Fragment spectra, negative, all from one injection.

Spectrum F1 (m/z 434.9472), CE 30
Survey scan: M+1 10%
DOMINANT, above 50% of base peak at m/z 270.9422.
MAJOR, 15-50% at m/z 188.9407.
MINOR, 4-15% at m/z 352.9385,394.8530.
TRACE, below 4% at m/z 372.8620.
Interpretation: Reads as inorganic or metal-containing ion. Confidence 0.80. Retention 5.9 min.

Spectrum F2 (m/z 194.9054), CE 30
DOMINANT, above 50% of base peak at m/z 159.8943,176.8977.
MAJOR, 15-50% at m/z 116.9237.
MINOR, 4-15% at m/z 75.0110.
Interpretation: Reads as inorganic or metal-containing ion. Confidence 0.80. Retention 5.9 min.

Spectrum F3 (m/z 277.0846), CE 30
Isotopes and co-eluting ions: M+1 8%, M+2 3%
DOMINANT, above 50% of base peak at m/z 128.0365 [C5H6NO3-],167.0859.
MAJOR, 15-50% at m/z 46.9965 [CH3S-],148.0410 [C8H6NO2-],158.9614,258.9058.
Interpretation: [M-H]- of C10H18N2O5S; a weak lead is gamma-Glutamylmethionine, CSCCC(NC(=O)CCC(N)C(=O)O)C(=O)O or something close to it. Class: Carboxylic acids and derivatives. Confidence 0.63. Retention 5.9 min.
Possible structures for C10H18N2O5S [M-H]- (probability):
  gamma-Glutamylmethionine, CSCCC(NC(=O)CCC(N)C(=O)O)C(=O)O (0.23)
  none of these (0.77)

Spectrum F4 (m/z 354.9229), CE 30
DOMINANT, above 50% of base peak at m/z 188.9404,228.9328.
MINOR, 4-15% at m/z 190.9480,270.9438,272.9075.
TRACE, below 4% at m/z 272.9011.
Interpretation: Reads as inorganic or metal-containing ion. Confidence 0.80. Retention 5.9 min.

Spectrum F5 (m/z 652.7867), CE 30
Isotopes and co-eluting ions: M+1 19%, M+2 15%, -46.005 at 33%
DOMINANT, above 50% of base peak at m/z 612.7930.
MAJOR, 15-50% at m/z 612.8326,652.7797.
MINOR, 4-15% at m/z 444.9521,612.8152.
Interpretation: Reads as inorganic or metal-containing ion. A better scan would help confirm this. Confidence 0.78. Retention 5.9 min.

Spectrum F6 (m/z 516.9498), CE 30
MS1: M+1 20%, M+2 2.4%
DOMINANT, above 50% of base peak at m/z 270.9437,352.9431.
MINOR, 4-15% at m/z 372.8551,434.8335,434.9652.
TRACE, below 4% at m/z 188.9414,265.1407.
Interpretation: Reads as inorganic or metal-containing ion. Confidence 0.80. Retention 5.9 min.

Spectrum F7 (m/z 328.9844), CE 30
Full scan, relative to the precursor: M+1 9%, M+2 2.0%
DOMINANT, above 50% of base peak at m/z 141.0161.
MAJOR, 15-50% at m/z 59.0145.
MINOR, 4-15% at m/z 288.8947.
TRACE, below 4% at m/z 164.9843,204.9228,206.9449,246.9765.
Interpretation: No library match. Tentative formulas, best first: C7H10N2O9PS- (89% of fragment height). Small ions: 59.0145 C2H3O2-. Retention 5.9 min.

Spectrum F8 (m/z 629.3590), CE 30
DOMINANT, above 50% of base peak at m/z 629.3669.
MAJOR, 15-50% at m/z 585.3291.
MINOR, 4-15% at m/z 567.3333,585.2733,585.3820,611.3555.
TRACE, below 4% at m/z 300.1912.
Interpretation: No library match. Tentative formulas, best first: C36H54O7P- (86% of fragment height). Retention 5.8 min.

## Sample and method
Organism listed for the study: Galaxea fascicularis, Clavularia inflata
Instrument: ABI Sciex 6600 TripleTOF
Run details: time: 72 h; treatment: control (27 °C); material: whole coral holobiont; method: HILIC, negative mode; chromatography: HILIC; ACQUITY UPLC BEH Amide (100 x 2.1mm,1.7um)
Project: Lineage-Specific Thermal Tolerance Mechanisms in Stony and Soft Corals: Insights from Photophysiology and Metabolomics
